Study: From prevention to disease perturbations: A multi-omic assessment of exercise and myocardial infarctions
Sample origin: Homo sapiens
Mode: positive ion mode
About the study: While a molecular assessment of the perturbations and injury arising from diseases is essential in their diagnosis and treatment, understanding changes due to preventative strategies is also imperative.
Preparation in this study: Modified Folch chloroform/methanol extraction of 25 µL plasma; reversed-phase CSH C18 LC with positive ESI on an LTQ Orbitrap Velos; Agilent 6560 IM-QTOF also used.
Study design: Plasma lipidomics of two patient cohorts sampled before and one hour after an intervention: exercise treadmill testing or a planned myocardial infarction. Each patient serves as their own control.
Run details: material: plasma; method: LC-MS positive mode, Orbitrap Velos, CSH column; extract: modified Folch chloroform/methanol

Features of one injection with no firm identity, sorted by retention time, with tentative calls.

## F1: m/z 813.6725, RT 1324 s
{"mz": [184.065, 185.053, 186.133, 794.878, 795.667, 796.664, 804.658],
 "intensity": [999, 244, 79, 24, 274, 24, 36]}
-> Ion formula probably C47H92N2O6P+. The selected precursor is its M+2 isotope peak. (p = 0.51)

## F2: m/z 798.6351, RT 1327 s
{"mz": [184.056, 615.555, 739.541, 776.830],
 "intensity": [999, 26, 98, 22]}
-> Ion formula probably C46H89NO7P+. A better scan would help confirm this.

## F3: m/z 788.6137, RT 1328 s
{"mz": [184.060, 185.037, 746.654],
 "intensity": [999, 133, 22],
 "ann": ["C8H10NO4+", "", ""]}
-> Ion C44H87NO8P+, likely [M+H]+ of C44H86NO8P; structure open. (p = 0.74)

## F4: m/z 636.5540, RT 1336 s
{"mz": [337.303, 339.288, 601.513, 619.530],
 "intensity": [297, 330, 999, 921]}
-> Ion formula C39H74NO5+; adduct and structure open.

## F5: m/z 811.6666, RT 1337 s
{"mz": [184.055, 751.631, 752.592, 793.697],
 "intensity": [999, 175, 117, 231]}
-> Ion formula probably C47H92N2O6P+. A better scan would help confirm this. Much of the strong signal is not assigned to this ion.

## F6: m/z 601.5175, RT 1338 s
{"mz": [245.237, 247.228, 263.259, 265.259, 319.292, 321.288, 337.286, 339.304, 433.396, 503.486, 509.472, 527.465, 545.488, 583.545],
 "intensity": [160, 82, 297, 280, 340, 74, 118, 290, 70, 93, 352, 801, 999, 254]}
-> Ion formula probably C39H69O4+. A better scan would help confirm this.

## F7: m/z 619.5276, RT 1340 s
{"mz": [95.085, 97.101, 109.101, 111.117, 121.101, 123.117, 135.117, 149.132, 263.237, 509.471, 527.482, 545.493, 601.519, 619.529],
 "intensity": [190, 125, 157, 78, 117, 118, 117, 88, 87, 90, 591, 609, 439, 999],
 "ann": ["C7H11+", "C7H13+", "C8H13+", "C8H15+", "C9H13+", "C9H15+", "C10H15+", "C11H17+", "C18H31O+", "C36H61O+ (loss of C3H10O4)", "C36H63O2+ (loss of C3H8O3)", "C36H65O3+ (loss of C3H6O2)", "C39H69O4+ (loss of H2O)", "C39H71O5+ precursor"]}
-> Ion C39H71O5+, likely [M+H]+ of C39H70O5; structure open. (p = 0.85)

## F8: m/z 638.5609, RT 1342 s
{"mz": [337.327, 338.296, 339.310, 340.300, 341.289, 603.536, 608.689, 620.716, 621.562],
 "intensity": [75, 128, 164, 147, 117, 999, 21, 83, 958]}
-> Ion formula C39H74NO5+; adduct and structure open. The selected precursor is its M+2 isotope peak.

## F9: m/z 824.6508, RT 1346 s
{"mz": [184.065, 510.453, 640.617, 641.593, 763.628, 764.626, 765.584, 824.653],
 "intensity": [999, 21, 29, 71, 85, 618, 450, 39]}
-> Ion formula C48H91NO7P+; adduct and structure open. A better scan would help confirm this.

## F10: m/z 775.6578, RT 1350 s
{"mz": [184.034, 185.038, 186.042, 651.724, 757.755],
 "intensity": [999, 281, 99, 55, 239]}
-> Ion formula probably C44H90N2O6P+. The selected precursor is its M+2 isotope peak.

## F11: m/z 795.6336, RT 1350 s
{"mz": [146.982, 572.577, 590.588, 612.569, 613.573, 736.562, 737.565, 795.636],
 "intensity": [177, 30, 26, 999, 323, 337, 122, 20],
 "ann": ["C2H5NaO4P+", "", "", "", "", "C41H80NNaO6P+ (loss of C3H9N)", "", "C44H89N2NaO6P+ precursor"]}
-> Ion C44H89N2NaO6P+, likely [M+Na]+ of C44H89N2O6P; structure open. Likely class: Sphingolipids. (p = 0.78)

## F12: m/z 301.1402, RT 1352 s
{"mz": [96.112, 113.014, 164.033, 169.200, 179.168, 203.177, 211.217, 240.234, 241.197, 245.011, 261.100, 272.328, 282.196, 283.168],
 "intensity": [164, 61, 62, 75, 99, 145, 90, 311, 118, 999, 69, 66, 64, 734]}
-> Ion formula probably C16H22NaO4+. A better scan would help confirm this.

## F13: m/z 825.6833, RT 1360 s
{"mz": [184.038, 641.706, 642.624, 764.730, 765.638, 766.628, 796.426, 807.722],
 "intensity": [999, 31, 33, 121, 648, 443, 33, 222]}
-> Ion formula C48H94N2O6P+; adduct and structure open. A better scan would help confirm this.

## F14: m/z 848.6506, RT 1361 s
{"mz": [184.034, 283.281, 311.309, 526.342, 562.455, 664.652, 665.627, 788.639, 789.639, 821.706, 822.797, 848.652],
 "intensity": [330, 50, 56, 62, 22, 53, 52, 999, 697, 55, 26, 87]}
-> Ion formula probably C50H91NO7P+. A better scan would help confirm this.

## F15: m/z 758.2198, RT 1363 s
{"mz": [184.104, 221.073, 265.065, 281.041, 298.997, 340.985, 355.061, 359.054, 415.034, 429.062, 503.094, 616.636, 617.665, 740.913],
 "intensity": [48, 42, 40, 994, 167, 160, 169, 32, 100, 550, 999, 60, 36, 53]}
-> Likely siloxane background ion. A better scan would help confirm this. (p = 0.93)
